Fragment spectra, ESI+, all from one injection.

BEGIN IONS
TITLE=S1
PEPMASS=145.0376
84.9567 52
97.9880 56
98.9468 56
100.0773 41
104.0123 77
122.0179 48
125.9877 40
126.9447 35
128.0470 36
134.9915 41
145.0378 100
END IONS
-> Tentatively Nicotinamide, NC(=O)c1cccnc1 (C6H6N2O, [M+Na]+). Much of the strong signal is not assigned to this ion. Eluted at 2.4 min.

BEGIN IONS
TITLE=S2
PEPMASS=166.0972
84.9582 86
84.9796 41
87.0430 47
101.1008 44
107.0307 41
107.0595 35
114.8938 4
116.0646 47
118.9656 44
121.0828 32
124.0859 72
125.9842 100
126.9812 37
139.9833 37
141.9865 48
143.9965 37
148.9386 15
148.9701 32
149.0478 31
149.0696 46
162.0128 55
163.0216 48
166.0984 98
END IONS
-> Mass differences fit NH3 to 149.0696, C2H2O to 124.0859. By mass alone: 87.0430 C4H7O2+. Eluted at 4.0 min.

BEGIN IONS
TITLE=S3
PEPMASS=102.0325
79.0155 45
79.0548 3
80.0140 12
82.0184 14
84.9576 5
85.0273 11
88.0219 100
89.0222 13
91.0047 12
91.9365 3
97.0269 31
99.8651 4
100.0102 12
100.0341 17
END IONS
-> Not annotated. Eluted at 1.9 min.

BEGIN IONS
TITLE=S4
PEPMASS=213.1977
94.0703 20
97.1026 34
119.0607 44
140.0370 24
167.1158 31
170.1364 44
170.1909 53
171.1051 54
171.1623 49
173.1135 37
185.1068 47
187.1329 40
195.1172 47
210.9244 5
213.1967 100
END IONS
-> Mass differences fit HNCO to 170.1909. By mass alone: 170.1909 C11H24N+, 97.1026 C7H13+. Eluted at 9.9 min.

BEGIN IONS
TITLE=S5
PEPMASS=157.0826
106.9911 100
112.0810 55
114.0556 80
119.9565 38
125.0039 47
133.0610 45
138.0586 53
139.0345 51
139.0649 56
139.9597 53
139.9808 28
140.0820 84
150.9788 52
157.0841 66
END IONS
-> Tentative composition C6H14NaO3+. The call may need more than this one scan. Much of the strong signal is not assigned to this ion. Eluted at 1.1 min.

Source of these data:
MS platform: maXis
Study design: Skin swabs from Hadza people and from chimpanzees, plus environmental items such as repellents, were profiled by untargeted LC-MS/MS. The design compares skin of different body sites and species against control blanks.
Sample metadata: run type: blank; method: C18 reversed-phase, positive mode, maXis
Data set: Skin of the Hadza - C18-LC-MS/MS Positive Polarity
MassIVE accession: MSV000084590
